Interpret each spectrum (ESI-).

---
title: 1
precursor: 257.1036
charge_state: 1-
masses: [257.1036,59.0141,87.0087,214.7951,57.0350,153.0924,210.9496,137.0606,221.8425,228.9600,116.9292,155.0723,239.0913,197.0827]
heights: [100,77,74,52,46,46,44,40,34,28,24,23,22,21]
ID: Tentative composition C12H17O6-. Eluted at 12.7 min. Energy setting: 28.
Annotated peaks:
- 57.0350 C3H5O-
- 59.0141 C2H3O2- (C10H14O4 lost)
- 87.0087 C3H3O3- (C9H14O3 lost)
- 137.0606 C8H9O2- (C4H8O4 lost)
- 153.0924 C9H13O2- (C3H4O4 lost)
- 155.0723 C8H11O3- (C4H6O3 lost)
- 197.0827 C10H13O4- (C2H4O2 lost)
- 257.1036 C12H17O6- precursor

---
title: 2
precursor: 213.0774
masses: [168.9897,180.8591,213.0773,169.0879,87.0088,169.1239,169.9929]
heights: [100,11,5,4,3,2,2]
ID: Ion formula C10H13O5-; adduct and structure open. May be an in-source fragment. Much of the strong signal is not assigned to this ion. The spectrum may be mixed. Eluted at 12.0 min. Energy setting: 28.

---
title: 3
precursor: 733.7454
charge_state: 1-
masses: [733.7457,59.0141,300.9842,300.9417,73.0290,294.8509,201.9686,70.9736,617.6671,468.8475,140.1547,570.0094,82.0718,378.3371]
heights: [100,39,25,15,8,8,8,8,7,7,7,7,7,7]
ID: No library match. No confident formula. Fragments with one fitting formula: 73.0290 C3H5O2-, 59.0141 C2H3O2-. Eluted at 9.8 min. Energy setting: 28.

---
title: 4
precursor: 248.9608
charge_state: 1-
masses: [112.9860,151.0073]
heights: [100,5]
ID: Likely inorganic or metal-containing ion. Eluted at 12.2 min. Energy setting: 28.

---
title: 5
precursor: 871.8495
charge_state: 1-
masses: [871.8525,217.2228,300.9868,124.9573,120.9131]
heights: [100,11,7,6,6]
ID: Tentative composition C58H111O4-. This ion alone may not settle the call. Eluted at 9.5 min. Energy setting: 28.

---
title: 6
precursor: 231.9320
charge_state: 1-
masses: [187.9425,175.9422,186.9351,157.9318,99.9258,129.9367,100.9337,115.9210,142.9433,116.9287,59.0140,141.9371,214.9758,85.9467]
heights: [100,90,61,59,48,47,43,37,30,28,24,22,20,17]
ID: Likely inorganic or metal-containing ion. Eluted at 11.1 min. Energy setting: 28.

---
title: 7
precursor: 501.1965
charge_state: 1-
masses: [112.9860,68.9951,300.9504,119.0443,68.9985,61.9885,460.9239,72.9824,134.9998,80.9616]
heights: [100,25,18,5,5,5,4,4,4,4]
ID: Tentative composition C21H32F3O10-. This ion alone may not settle the call. Eluted at 12.5 min. Energy setting: 28.
Annotated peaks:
- 68.9951 CF3-
- 112.9860 C2F3O2-

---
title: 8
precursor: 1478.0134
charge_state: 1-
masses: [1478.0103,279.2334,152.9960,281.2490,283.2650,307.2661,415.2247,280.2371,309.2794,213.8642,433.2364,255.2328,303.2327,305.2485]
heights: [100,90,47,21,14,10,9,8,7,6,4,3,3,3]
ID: Tentative composition C83H147O17P2-. Eluted at 9.8 min. Energy setting: 28.
Annotated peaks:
- 152.9960 C3H6O5P-
- 279.2334 C18H31O2-
- 281.2490 C18H33O2-
- 283.2650 C18H35O2-
- 309.2794 C20H37O2-
- 415.2247 C21H36O6P-
- 433.2364 C21H38O7P-
- 1478.0103 C83H147O17P2- precursor

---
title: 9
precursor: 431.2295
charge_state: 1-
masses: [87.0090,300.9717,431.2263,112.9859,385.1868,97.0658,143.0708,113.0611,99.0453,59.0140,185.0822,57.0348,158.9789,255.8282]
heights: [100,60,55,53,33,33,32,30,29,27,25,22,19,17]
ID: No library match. No confident formula. Losses from the precursor: C2H6O to 385.1868. Fragments with one fitting formula: 113.0611 C6H9O2-, 99.0453 C5H7O2-, 97.0658 C6H9O-, 87.0090 C3H3O3-, 59.0140 C2H3O2-, 57.0348 C3H5O-. The spectrum may be mixed. Eluted at 12.3 min. Energy setting: 28.

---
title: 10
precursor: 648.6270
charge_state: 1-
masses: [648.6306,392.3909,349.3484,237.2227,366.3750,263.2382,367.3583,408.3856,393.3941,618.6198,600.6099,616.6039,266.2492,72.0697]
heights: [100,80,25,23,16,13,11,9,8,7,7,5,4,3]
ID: A weak lead: Cer 42:1;O2, C42H83NO3, [M-H]-. Eluted at 9.6 min. Energy setting: 28.
Annotated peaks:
- 237.2227 C16H29O-
- 263.2382 C18H31O-
- 266.2492 C17H32NO-
- 349.3484 C24H45O-
- 366.3750 C24H48NO-
- 367.3583 C24H47O2-
- 392.3909 C26H50NO-
- 408.3856 C26H50NO2-
- 600.6099 C41H78NO- (CH4O2 lost)
- 616.6039 C41H78NO2- (CH4O lost)
- 618.6198 C41H80NO2- (CH2O lost)
- 648.6306 C42H82NO3- precursor

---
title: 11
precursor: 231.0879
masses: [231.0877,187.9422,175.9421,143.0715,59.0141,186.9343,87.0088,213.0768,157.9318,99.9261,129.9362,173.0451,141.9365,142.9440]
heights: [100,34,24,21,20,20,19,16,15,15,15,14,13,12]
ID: Ion formula C10H15O6-; adduct and structure open. A better scan would help confirm this. Eluted at 12.0 min. Energy setting: 28.

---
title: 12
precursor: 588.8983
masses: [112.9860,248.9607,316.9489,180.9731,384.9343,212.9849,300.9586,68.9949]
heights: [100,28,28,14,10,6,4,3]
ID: Likely inorganic or metal-containing ion. Eluted at 12.2 min. Energy setting: 28.

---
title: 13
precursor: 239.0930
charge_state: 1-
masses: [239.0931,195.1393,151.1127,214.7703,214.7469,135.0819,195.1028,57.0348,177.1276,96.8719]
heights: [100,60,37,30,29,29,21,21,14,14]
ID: Ion formula C12H15O5-; adduct and structure open. A better scan would help confirm this. Eluted at 10.4 min. Energy setting: 28.

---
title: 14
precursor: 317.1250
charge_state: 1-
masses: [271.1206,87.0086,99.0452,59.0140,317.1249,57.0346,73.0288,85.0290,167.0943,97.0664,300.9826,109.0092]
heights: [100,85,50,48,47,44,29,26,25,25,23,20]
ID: Ion formula C14H21O8-; adduct and structure open. Eluted at 10.9 min. Energy setting: 28.
Annotated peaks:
- 57.0346 C3H5O-
- 59.0140 C2H3O2-
- 73.0288 C3H5O2-
- 85.0290 C4H5O2-
- 87.0086 C3H3O3-
- 97.0664 C6H9O-
- 99.0452 C5H7O2-
- 317.1249 C14H21O8- precursor

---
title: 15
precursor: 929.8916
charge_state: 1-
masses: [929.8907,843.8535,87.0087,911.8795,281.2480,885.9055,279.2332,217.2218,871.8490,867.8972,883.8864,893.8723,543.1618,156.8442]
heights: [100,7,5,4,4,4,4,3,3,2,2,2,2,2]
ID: Tentative composition C61H117O5-. Eluted at 9.6 min. Energy setting: 28.
Annotated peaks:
- 87.0087 C3H3O3-
- 279.2332 C18H31O2-
- 281.2480 C18H33O2-
- 843.8535 C57H111O3- (C4H6O2 lost)
- 871.8490 C58H111O4- (C3H6O lost)
- 883.8864 C60H115O3- (CH2O2 lost)
- 885.9055 C60H117O3- (CO2 lost)
- 893.8723 C61H113O3- (2 H2O lost)
- 911.8795 C61H115O4- (H2O lost)
- 929.8907 C61H117O5- precursor

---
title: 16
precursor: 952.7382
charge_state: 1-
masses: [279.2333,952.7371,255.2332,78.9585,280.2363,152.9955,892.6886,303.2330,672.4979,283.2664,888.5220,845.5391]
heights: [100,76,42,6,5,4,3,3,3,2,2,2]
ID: C55H103NO9P-; most likely C55H104NO9P as [M-H]-. No structure assigned. Eluted at 9.4 min. Energy setting: 28.
Annotated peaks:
- 78.9585 O3P-
- 255.2332 C16H31O2-
- 279.2333 C18H31O2-
- 952.7371 C55H103NO9P- precursor
Ranked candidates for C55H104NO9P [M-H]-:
- CCCCCC=CCC=CCCCCCCCC(=O)OC(COC(=O)CCCCCCCCCCCCCCC)COP(=O)(O)OCCNC(=O)CCCCCCCCCCCCCCC (0.30)
- CCCCCC=CCC=CCCCCCCCC(=O)OCC(COP(=O)(O)OCCNC(=O)CCCCCCCCCCCCCCC)OC(=O)CCCCCCCCCCCCCCC (0.25)
- something else (0.45)

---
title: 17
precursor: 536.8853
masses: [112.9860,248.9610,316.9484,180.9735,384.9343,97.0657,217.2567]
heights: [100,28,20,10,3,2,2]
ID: Likely inorganic or metal-containing ion. Eluted at 12.2 min. Energy setting: 28.

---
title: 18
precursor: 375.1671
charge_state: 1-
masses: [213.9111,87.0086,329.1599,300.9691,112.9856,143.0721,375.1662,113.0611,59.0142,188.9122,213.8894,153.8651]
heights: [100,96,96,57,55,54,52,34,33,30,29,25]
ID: Tentative composition C17H27O9-. A better scan would help confirm this. The spectrum may be mixed. Eluted at 11.3 min. Energy setting: 28.
Annotated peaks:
- 59.0142 C2H3O2-
- 87.0086 C3H3O3-
- 113.0611 C6H9O2-
- 143.0721 C7H11O3-
- 329.1599 C16H25O7- (CH2O2 lost)
- 375.1662 C17H27O9- precursor

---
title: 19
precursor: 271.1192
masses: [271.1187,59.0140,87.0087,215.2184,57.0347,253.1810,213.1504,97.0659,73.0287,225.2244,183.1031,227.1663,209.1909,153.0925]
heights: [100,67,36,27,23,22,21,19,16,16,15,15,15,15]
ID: Ion formula C13H19O6-; adduct and structure open. A better scan would help confirm this. The spectrum may be mixed. Eluted at 11.6 min. Energy setting: 28.
Annotated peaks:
- 57.0347 C3H5O-
- 59.0140 C2H3O2-
- 73.0287 C3H5O2- (C10H14O4 lost)
- 87.0087 C3H3O3- (C10H16O3 lost)
- 97.0659 C6H9O- (C7H10O5 lost)
- 153.0925 C9H13O2- (C4H6O4 lost)
- 183.1031 C10H15O3- (C3H4O3 lost)
- 271.1187 C13H19O6- precursor

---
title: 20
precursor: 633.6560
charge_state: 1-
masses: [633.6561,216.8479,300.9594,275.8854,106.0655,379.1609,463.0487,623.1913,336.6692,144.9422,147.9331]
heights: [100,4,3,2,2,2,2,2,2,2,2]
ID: Likely inorganic or metal-containing ion. Eluted at 9.8 min. Energy setting: 28.

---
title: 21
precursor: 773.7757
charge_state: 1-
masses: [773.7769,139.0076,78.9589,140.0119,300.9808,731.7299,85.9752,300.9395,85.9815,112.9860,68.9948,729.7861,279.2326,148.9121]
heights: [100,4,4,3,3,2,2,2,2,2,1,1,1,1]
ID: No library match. No confident formula. Losses from the precursor: C3H6 to 731.7299, CO2 to 729.7861. Eluted at 9.5 min. Energy setting: 28.

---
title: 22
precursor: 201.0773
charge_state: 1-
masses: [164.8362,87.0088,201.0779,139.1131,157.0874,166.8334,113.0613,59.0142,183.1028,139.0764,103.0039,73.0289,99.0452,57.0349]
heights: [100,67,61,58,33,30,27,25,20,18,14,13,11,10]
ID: Tentative composition C9H13O5-. This spectrum alone may not be enough to confirm it. The spectrum may be mixed. Eluted at 10.6 min. Energy setting: 28.
Annotated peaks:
- 57.0349 C3H5O- (C6H8O4 lost)
- 59.0142 C2H3O2- (C7H10O3 lost)
- 73.0289 C3H5O2- (C6H8O3 lost)
- 87.0088 C3H3O3- (C6H10O2 lost)
- 99.0452 C5H7O2- (C4H6O3 lost)
- 103.0039 C3H3O4- (C6H10O lost)
- 113.0613 C6H9O2- (C3H4O3 lost)
- 139.0764 C8H11O2- (CH2O3 lost)
- 157.0874 C8H13O3- (CO2 lost)
- 201.0779 C9H13O5- precursor

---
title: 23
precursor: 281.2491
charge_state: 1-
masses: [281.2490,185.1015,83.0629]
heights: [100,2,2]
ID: Tentative composition C18H33O2-. May be an in-source fragment. Eluted at 10.3 min. Energy setting: 28.

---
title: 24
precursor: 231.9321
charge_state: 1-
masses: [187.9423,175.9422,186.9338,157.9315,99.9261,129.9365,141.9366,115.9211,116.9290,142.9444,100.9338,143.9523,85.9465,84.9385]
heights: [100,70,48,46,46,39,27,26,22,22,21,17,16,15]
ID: Likely inorganic or metal-containing ion. Eluted at 12.0 min. Energy setting: 28.

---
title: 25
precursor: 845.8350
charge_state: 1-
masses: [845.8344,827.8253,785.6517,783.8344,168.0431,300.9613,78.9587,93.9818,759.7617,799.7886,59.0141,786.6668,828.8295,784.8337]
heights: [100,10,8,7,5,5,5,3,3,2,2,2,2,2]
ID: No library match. No confident formula. Losses from the precursor: H2O to 827.8253. Fragments with one fitting formula: 59.0141 C2H3O2-. Eluted at 9.6 min. Energy setting: 28.

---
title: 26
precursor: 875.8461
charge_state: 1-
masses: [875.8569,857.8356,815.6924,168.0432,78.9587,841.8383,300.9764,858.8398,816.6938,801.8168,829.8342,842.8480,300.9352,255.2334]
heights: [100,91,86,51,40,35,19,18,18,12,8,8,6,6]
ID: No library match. No confident formula. Losses from the precursor: H2O to 857.8356. Eluted at 9.5 min. Energy setting: 28.

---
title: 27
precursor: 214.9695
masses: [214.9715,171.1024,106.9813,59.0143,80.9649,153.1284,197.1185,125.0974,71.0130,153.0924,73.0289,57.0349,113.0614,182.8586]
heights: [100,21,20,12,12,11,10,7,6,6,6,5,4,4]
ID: Possibly a dimer of the ion at 106.9813. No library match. No confident formula. The spectrum may be mixed. Eluted at 10.0 min. Energy setting: 28.

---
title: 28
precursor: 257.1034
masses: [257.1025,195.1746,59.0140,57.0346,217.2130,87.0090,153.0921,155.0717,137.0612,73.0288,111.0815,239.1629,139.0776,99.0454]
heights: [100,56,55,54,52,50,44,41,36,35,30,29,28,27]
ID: Ion formula C12H17O6-; adduct and structure open. The spectrum may be mixed. Eluted at 10.0 min. Energy setting: 28.
Annotated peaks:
- 57.0346 C3H5O-
- 59.0140 C2H3O2- (C10H14O4 lost)
- 73.0288 C3H5O2- (C9H12O4 lost)
- 87.0090 C3H3O3- (C9H14O3 lost)
- 99.0454 C5H7O2- (C7H10O4 lost)
- 111.0815 C7H11O- (C5H6O5 lost)
- 137.0612 C8H9O2- (C4H8O4 lost)
- 139.0776 C8H11O2- (C4H6O4 lost)
- 153.0921 C9H13O2- (C3H4O4 lost)
- 155.0717 C8H11O3- (C4H6O3 lost)
- 257.1025 C12H17O6- precursor

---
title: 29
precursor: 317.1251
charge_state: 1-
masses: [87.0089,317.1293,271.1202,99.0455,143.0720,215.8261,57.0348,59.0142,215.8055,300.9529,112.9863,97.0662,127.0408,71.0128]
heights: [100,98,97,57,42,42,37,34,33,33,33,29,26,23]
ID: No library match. Candidate ion formulas, none certain: C14H21O8- (62% of fragment height). Under C14H21O8-: fragment formulas: 271.1202 C13H19O6-, 143.0720 C7H11O3-, 127.0408 C6H7O3-, 99.0455 C5H7O2-, 97.0662 C6H9O-, 87.0089 C3H3O3-, 59.0142 C2H3O2-, 57.0348 C3H5O-. Losses from the precursor: CH2O2 to 271.1202. Eluted at 11.9 min. Energy setting: 28.

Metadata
Organism or sample type: Mus musculus
Mass spectrometer: Thermo Q Exactive HF hybrid Orbitrap
Preparation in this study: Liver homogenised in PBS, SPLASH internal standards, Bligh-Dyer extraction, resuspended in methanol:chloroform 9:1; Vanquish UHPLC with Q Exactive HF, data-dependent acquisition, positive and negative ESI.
Sample: medium: standard chow diet; material: liver
Project: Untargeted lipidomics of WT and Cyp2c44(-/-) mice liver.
